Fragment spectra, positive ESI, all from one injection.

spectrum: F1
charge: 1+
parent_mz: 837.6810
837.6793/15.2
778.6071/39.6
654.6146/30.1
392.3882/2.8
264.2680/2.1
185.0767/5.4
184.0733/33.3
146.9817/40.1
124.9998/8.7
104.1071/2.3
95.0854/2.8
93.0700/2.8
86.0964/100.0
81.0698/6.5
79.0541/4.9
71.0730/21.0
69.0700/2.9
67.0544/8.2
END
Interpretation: Losses from the precursor: C3H9N to 778.6071. Likely the lipid SM 42:1;O2 (C47H95N2O6P, [M+Na]+). This ion alone may not settle the call. Elutes at 5.6 min.

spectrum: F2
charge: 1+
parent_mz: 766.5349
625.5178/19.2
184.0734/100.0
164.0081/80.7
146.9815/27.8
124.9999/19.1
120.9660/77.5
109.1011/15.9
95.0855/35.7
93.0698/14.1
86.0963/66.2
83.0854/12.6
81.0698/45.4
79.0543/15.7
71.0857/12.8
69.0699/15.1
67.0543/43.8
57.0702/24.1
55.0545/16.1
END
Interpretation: Losses from the precursor: C2H8NO4P to 625.5178. The ion is C43H77NO8P+. Likely class: Glycerophospholipids. A better scan would help confirm this. Elutes at 5.5 min.

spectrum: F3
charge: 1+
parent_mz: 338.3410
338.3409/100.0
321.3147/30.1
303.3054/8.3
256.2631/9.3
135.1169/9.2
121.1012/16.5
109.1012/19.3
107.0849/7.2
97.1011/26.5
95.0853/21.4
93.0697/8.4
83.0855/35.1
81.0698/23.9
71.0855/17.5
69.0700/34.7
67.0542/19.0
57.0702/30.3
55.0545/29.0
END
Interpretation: Losses from the precursor: NH3 to 321.3147. Ion C22H44NO+, likely [M+H]+ of C22H43NO; structure open. Likely class: Fatty Acyls. A better scan would help confirm this. Elutes at 5.4 min.

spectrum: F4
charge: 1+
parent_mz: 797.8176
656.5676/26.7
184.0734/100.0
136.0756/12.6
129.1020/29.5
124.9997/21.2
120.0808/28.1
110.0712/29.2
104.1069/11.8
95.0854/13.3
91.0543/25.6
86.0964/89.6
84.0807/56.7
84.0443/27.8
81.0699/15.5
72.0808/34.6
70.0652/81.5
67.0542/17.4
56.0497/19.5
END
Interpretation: Low-mass fragments fit 129.1020 C6H13N2O+, 86.0964 C5H12N+, 84.0807 C5H10N+, 72.0808 C4H10N+, 70.0652 C4H8N+. Commonly read as 84.0807 (lysine or pipecolate immonium), 70.0652 (proline immonium), though other structures fit. Elutes at 5.8 min.

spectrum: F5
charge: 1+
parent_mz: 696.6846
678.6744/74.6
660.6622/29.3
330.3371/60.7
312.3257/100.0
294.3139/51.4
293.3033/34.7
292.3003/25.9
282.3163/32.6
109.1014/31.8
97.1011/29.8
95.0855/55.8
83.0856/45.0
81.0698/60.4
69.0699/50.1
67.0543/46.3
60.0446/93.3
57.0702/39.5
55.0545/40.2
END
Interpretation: Losses from the precursor: H2O to 678.6744, 2 H2O to 660.6622. Likely the lipid Cer 44:0;O3 (C44H89NO4, [M+H]+). Elutes at 5.4 min.

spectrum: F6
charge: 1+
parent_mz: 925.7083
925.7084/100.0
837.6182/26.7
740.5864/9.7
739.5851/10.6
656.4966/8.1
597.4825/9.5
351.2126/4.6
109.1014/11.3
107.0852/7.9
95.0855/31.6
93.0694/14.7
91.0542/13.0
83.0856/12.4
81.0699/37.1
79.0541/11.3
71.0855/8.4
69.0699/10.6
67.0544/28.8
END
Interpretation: Ion formula probably C55H98NaO9+. This ion alone may not settle the call. Elutes at 5.2 min.

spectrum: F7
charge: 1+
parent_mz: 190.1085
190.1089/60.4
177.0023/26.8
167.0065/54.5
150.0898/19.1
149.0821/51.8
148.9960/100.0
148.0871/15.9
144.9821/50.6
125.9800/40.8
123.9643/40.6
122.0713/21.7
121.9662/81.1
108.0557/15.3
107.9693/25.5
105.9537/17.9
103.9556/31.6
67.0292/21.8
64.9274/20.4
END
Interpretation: The ion is C9H12N5+. This ion alone may not settle the call. Some main peaks are unassigned, so the spectrum may be mixed. Elutes at 5.3 min.

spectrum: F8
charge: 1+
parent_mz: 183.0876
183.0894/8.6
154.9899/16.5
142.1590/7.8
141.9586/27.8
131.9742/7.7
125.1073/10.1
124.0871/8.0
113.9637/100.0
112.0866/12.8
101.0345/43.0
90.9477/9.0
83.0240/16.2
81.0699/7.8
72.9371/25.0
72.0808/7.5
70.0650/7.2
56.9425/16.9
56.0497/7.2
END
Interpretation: Low-mass fragments fit 124.0871 C6H10N3+, 112.0866 C5H10N3+, 101.0345 C3H5N2O2+, 83.0240 C3H3N2O+, 81.0699 C6H9+. Elutes at 5.3 min.

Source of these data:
Species: Mus musculus
Mass spectrometer: Q Exactive
Preparation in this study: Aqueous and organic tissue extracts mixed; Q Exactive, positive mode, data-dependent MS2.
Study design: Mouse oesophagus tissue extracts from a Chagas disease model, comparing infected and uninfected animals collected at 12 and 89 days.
Sample: method: Q Exactive, positive mode, ddMS2; extract: aqueous and organic extracts mixed; material: oesophagus tissue
Project: Mice GIMap Oesophagus Positive
